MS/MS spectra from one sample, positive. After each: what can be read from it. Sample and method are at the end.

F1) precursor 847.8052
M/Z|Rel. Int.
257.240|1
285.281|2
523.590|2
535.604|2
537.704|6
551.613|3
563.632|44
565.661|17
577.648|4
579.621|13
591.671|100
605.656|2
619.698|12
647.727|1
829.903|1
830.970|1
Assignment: Tentative composition C55H107O5+. This scan alone may not settle the call. Some main peaks are unassigned, so the spectrum may be mixed. Eluted at 73.1 min.

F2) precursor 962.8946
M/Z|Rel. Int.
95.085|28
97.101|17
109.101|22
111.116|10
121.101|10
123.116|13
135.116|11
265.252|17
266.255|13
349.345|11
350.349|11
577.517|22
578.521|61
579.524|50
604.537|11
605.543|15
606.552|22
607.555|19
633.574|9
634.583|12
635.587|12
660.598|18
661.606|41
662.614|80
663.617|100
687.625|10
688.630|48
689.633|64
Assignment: Tentative composition C61H118NO6+. The selected precursor is its M+2 isotope peak. Eluted at 73.2 min.

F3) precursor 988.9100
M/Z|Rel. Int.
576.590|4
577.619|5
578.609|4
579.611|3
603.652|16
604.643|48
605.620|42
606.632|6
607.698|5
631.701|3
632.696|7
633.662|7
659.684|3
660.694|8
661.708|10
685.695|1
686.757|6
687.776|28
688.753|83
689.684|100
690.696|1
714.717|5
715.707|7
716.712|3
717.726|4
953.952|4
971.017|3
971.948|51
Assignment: Tentative composition C63H120NO6+. The selected precursor is its M+2 isotope peak. Eluted at 73.2 min.

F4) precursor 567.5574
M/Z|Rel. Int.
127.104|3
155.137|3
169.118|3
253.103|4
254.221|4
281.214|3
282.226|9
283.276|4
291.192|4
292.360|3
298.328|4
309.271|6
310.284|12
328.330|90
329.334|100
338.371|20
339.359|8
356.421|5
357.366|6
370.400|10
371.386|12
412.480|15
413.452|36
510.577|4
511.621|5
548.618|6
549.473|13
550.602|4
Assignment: Tentative composition C39H71N2+. This scan alone may not settle the call. Eluted at 73.2 min.

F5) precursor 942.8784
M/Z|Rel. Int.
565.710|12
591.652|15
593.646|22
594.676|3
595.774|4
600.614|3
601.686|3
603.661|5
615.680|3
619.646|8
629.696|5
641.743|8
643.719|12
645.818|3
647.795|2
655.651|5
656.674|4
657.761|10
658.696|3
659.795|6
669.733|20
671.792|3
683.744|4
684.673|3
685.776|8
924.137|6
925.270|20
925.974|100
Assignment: Tentative composition C61H116NO5+. This scan alone may not settle the call. Eluted at 73.3 min.

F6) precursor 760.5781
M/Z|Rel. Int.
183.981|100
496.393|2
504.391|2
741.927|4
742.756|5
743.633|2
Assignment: Tentative composition C42H83NO8P+. This scan alone may not settle the call. Some main peaks are unassigned, so the spectrum may be mixed. Eluted at 73.4 min.

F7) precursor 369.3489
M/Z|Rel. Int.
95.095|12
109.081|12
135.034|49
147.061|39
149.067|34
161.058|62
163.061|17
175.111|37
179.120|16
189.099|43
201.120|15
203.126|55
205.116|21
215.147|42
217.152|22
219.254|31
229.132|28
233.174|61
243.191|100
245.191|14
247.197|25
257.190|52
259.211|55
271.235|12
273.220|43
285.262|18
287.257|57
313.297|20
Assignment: Ion formula C27H45+; adduct and structure open. This scan alone may not settle the call. Some main peaks are unassigned, so the spectrum may be mixed. Eluted at 73.4 min.

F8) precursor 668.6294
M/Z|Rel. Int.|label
247.271|2|
283.312|6|
353.296|4|
369.315|100|C26H41O+
370.256|5|
414.236|2|
425.820|2|
504.436|2|
522.364|2|
580.417|2|
590.640|3|
592.659|3|
608.455|8|
610.754|18|
611.487|3|
612.717|3|
624.527|3|
626.814|3|
632.602|6|
633.551|4|
649.801|19|
650.667|44|
651.605|22|C45H79O2+ loss of NH3
Assignment: Tentative composition C45H82NO2+. Confidence 0.76. Eluted at 73.4 min.
Possible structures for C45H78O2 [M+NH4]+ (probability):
- 0.08 CCCCCC=CCC=CCCCCCCCC(=O)OC1CCC2(C)C(CCC3C2CCC2(C)C(C(C)CCCC(C)C)CCC32)C1
- 0.04 CCCCCCC=CCCCCCCCC(=O)OC1CCC2(C)C(=CCC3C2CCC2(C)C(C(C)CCC(CC)C(C)C)CCC32)C1
- 0.88 other

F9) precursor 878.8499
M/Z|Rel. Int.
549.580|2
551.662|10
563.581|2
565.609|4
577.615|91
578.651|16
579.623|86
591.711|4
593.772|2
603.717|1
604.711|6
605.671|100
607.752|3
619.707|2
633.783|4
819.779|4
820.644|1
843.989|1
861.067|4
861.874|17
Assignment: Tentative composition C56H112NO5+. This scan alone may not settle the call. Eluted at 73.4 min.

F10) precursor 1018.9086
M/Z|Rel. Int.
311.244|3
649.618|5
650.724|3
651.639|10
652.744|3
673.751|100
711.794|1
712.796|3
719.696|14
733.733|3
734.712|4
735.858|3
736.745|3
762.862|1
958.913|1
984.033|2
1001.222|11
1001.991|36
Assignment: Tentative composition C67H120NO5+. This scan alone may not settle the call. Eluted at 73.4 min.

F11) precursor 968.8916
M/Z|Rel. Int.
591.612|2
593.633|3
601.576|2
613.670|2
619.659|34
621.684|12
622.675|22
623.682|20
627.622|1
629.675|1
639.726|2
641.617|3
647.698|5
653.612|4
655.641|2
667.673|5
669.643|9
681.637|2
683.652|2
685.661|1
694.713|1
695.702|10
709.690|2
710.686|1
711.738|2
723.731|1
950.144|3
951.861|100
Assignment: Tentative composition C63H118NO5+. This scan alone may not settle the call. Eluted at 73.4 min.

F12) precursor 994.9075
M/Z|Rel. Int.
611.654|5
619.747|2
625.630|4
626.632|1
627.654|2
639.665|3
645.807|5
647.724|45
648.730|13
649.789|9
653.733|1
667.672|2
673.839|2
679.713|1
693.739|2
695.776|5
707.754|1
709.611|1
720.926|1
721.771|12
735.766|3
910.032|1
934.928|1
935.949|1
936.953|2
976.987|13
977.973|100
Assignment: Tentative composition C65H120NO5+. This ion alone may not settle the call. Eluted at 73.5 min.

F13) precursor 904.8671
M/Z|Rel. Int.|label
549.696|1|
563.775|1|
565.814|2|
575.745|1|
577.629|25|C40H81O+
579.736|2|
591.659|2|
603.640|44|C42H83O+
604.700|7|
605.659|100|C42H85O+
606.561|2|
607.684|2|
617.820|1|
619.724|2|
631.702|25|
633.828|4|
647.754|2|
659.779|2|
845.881|1|
870.044|1|
886.811|4|
887.916|22|
Assignment: Tentative composition C58H114NO5+. This scan alone may not settle the call. Confidence 0.65. Eluted at 73.5 min.

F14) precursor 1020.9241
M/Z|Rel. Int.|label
639.704|2|
651.478|8|
652.733|2|
653.621|4|
654.589|2|
663.676|3|
671.783|1|
673.674|57|
674.771|1|
675.784|3|
691.775|2|
692.786|2|
693.711|2|
709.695|2|
710.763|3|
721.704|22|C47H93O4+
722.872|1|
723.690|1|
738.039|2|
738.797|3|
922.932|2|
960.809|2|
961.718|1|
962.777|2|
964.974|1|
1003.020|14|
1003.925|100|C67H121NO4+•
1004.711|4|
Assignment: Tentative composition C67H122NO5+. This scan alone may not settle the call. Confidence 0.70. Eluted at 73.5 min.

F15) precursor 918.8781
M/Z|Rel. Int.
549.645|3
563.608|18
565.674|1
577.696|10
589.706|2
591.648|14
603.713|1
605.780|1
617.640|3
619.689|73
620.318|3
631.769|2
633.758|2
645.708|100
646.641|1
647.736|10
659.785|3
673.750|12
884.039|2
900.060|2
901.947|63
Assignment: Tentative composition C59H116NO5+. This scan alone may not settle the call. Eluted at 73.6 min.

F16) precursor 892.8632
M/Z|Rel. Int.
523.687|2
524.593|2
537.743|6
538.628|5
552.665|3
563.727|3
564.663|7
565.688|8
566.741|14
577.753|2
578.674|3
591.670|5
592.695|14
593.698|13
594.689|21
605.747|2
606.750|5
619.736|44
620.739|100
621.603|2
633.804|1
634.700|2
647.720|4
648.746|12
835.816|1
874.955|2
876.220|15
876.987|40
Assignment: Tentative composition C57H114NO5+. This scan alone may not settle the call. Eluted at 73.6 min.

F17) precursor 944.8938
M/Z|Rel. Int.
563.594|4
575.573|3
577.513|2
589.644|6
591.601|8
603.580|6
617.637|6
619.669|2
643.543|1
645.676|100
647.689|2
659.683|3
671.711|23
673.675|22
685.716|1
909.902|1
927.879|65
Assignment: Tentative composition C61H118NO5+. This scan alone may not settle the call. Eluted at 73.6 min.

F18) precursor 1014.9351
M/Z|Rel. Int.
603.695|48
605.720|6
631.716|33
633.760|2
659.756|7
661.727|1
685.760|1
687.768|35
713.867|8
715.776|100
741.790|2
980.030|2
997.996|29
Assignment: Tentative composition C65H124NO6+. This scan alone may not settle the call. Eluted at 73.6 min.

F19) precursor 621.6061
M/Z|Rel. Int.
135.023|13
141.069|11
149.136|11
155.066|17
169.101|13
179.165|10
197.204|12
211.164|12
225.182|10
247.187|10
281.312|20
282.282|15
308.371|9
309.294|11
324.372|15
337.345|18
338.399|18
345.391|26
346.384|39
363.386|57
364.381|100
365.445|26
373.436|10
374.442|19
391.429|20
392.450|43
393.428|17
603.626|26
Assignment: Fragments with one fitting formula: 169.101 C13H13+, 141.069 C11H9+. No confident formula. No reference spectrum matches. Eluted at 73.7 min.

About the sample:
Organism or sample type: Homo sapiens
Mass spectrometer: LTQ Orbitrap Velos
This injection: material: Calu-3 2B4 cells; method: lipidomics, positive mode; treatment: mock infection; time: 18 hours
Title: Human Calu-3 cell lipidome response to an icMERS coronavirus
